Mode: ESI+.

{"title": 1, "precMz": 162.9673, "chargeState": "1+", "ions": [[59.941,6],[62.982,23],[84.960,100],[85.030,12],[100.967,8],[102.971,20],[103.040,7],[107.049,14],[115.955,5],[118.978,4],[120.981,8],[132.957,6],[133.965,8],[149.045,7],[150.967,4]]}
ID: Reads as inorganic or metal-containing ion. Eluted at 16 s.

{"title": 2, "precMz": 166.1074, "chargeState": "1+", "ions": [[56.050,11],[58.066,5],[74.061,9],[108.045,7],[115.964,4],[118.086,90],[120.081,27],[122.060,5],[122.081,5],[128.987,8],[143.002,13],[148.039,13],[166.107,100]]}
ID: Best ion formula, uncertain: C6H16NO4+. This spectrum alone may not be enough to confirm it. Eluted at 16 s.
Possible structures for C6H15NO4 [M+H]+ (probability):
2-hydroxy-N,N-bis(2-hydroxyethyl)ethanamine oxide, [O-][N+](CCO)(CCO)CCO, p=0.44
not listed, p=0.56
Peak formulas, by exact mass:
166.107 precursor
122.081 C4H12NO3+ (C2H4O lost)
118.086 C5H12NO2+ (CH4O2 lost)
74.061 C3H8NO+ (C3H8O3 lost)
58.066 C3H8N+ (C3H8O4 lost)
56.050 C3H6N+ (C3H10O4 lost)

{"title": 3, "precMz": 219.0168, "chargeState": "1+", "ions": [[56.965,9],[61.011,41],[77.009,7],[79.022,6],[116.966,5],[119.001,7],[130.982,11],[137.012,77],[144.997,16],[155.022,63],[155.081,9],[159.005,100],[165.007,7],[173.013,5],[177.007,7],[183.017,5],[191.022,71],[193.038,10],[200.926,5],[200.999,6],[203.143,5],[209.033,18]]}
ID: Probably not a sample metabolite as such: calcium adduct ion, CaC5H8N4O2Na+. Eluted at 17 s.

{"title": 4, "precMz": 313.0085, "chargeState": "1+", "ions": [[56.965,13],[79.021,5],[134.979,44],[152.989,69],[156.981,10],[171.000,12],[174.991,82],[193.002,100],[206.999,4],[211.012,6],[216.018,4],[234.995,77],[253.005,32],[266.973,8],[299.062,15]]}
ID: Formula: undetermined. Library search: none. Eluted at 19 s.

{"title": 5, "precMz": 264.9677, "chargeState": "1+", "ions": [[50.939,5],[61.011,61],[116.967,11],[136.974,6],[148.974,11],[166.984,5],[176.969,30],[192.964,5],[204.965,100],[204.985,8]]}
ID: Reads as inorganic or metal-containing ion. Eluted at 20 s.

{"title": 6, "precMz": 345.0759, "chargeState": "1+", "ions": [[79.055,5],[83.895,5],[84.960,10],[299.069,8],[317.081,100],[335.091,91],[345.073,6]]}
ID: Best ion formula, uncertain: C21H13O5+. Much of the strong signal is not assigned to this ion. Eluted at 54 s.

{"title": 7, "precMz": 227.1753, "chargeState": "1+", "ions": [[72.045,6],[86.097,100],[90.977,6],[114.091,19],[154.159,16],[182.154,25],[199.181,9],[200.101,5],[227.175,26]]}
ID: Tentatively Cyclo(L-leucyl-leucyl), CC(C)CC1NC(=O)C(CC(C)C)NC1=O or a related isomer (C12H22N2O2, [M+H]+). Likely class: Carboxylic acids and derivatives. Eluted at 183 s.
Possible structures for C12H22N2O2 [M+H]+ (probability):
Cyclo(L-leucyl-leucyl), CC(C)CC1NC(=O)C(CC(C)C)NC1=O, p=0.50
Cyclo-(Leu-Ile), CCC(C)C1N=C(O)C(CC(C)C)N=C1O, p=0.04
not listed, p=0.46
Peak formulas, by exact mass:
227.175 precursor
199.181 C11H23N2O+ (CO lost)
182.154 C11H20NO+ (CH3NO lost)
154.159 C10H20N+ (C2H3NO2 lost)
114.091 C6H12NO+ (C6H11NO lost)
86.097 C5H12N+ (C7H11NO2 lost)
72.045 C3H6NO+ (C9H17NO lost)

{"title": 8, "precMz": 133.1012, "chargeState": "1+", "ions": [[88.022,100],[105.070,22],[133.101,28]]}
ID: Composition C10H13+; not identified further. A better scan would help confirm this. Much of the strong signal is not assigned to this ion. Eluted at 221 s.

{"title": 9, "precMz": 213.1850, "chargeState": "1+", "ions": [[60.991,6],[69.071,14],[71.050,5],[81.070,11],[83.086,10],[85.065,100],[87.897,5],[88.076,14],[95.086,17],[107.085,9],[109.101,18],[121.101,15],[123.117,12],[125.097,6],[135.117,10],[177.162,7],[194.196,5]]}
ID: Likely formula C13H24O2 ([M+H]+, ion C13H25O2+). Eluted at 259 s.
Possible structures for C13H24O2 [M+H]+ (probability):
CCCCC(=O)CCCCCCC(C)=O (in silico), p=0.07
not listed, p=0.93
Peak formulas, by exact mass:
135.117 C10H15+ (C3H10O2 lost)
125.097 C8H13O+ (C5H12O lost)
123.117 C9H15+ (C4H10O2 lost)
109.101 C8H13+ (C5H12O2 lost)
107.085 C8H11+ (C5H14O2 lost)
95.086 C7H11+ (C6H14O2 lost)
85.065 C5H9O+ (C8H16O lost)
83.086 C6H11+ (C7H14O2 lost)
81.070 C6H9+ (C7H16O2 lost)
71.050 C4H7O+ (C9H18O lost)
69.071 C5H9+ (C8H16O2 lost)

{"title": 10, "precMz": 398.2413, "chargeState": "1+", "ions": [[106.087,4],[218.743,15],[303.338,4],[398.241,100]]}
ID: Composition C21H33N3NaO3+; not identified further. Another ion of the same compound would help confirm this. Eluted at 301 s.

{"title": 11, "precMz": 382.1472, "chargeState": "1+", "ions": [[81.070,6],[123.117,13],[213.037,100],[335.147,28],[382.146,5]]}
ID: Best ion formula, uncertain: C16H25NNaO8+. Eluted at 319 s.
Peak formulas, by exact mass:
382.146 precursor
213.037 C7H10NaO6+ (C9H15NO2 lost)
123.117 C9H15+
81.070 C6H9+

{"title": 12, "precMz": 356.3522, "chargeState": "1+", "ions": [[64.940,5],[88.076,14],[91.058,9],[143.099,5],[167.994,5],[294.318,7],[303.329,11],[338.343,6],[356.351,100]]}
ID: Composition C22H46NO2+; not identified further. Eluted at 319 s.

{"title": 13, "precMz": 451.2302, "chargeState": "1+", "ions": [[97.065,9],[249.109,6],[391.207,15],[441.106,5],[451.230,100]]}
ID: Best ion formula, uncertain: C22H36NaO8+. Eluted at 324 s.

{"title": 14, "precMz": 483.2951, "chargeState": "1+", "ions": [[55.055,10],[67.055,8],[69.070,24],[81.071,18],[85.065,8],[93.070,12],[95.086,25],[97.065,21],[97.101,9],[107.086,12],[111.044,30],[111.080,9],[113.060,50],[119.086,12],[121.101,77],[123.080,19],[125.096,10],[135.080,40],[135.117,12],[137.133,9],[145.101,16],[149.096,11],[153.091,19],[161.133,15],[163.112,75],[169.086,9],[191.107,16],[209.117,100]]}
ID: Likely formula C26H42O8 ([M+H]+, ion C26H43O8+). Eluted at 330 s.
Peak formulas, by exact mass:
209.117 C12H17O3+
191.107 C12H15O2+
169.086 C9H13O3+
163.112 C11H15O+
161.133 C12H17+
153.091 C9H13O2+
149.096 C10H13O+
145.101 C11H13+
137.133 C10H17+
135.117 C10H15+
135.080 C9H11O+
125.096 C8H13O+
123.080 C8H11O+
121.101 C9H13+
119.086 C9H11+
113.060 C6H9O2+
111.080 C7H11O+
111.044 C6H7O2+
107.086 C8H11+
97.101 C7H13+
97.065 C6H9O+
95.086 C7H11+
93.070 C7H9+
85.065 C5H9O+
81.071 C6H9+
69.070 C5H9+
67.055 C5H7+
55.055 C4H7+

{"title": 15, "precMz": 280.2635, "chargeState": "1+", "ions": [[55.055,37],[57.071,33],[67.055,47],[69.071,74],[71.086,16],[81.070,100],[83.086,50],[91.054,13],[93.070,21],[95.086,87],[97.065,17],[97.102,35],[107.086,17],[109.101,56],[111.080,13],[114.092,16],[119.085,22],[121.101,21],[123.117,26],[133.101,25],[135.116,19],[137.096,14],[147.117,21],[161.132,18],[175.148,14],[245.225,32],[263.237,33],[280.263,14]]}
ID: A weak lead: FA 18:2 amide, C18H33NO, [M+H]+. Eluted at 332 s.
Peak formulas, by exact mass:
280.263 precursor
263.237 C18H31O+ (NH3 lost)
147.117 C11H15+ (C7H19NO lost)
137.096 C9H13O+ (C9H21N lost)
135.116 C10H15+ (C8H19NO lost)
133.101 C10H13+ (C8H21NO lost)
123.117 C9H15+ (C9H19NO lost)
121.101 C9H13+ (C9H21NO lost)
119.085 C9H11+ (C9H23NO lost)
114.092 C6H12NO+ (C12H22 lost)
111.080 C7H11O+ (C11H23N lost)
109.101 C8H13+ (C10H21NO lost)
107.086 C8H11+ (C10H23NO lost)
97.102 C7H13+ (C11H21NO lost)
97.065 C6H9O+ (C12H25N lost)
95.086 C7H11+ (C11H23NO lost)
93.070 C7H9+ (C11H25NO lost)
91.054 C7H7+ (C11H27NO lost)
83.086 C6H11+ (C12H23NO lost)
81.070 C6H9+ (C12H25NO lost)
71.086 C5H11+
69.071 C5H9+
67.055 C5H7+
57.071 C4H9+
55.055 C4H7+

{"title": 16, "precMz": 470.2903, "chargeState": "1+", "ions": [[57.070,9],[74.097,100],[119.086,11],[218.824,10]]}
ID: Best ion formula, uncertain: C28H40NO5+. A better scan would help confirm this. Eluted at 348 s.
Peak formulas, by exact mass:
119.086 C9H11+
74.097 C4H12N+
57.070 C4H9+

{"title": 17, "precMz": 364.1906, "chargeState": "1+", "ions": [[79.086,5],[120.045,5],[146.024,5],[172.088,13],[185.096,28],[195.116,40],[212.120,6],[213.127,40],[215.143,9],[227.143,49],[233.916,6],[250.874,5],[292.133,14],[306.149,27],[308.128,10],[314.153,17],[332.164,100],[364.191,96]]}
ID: Best ion formula, uncertain: C23H26NO3+. Eluted at 351 s.
Peak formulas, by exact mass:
364.191 precursor
308.128 C19H18NO3+ (C4H8 lost)
306.149 C20H20NO2+ (C3H6O lost)
292.133 C19H18NO2+ (C4H8O lost)
227.143 C16H19O+ (C7H7NO2 lost)
215.143 C15H19O+ (C8H7NO2 lost)
213.127 C15H17O+ (C8H9NO2 lost)
195.116 C15H15+ (C8H11NO3 lost)
185.096 C13H13O+ (C10H13NO2 lost)
172.088 C12H12O+•
120.045 C7H6NO+

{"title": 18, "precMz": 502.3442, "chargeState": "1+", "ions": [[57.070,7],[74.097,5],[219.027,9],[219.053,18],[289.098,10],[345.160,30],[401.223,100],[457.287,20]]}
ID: Neutral losses: C2H7N to 457.287. By mass alone: 74.097 C4H12N+. Formula: undetermined. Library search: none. Eluted at 381 s.

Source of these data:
The study covers: Botrytis cinerea, Bacillus subtilis
Mass spectrometer: Q Exactive HF
Method: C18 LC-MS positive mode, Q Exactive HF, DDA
Dataset: Botrytis-Bacillus - Interaction
MassIVE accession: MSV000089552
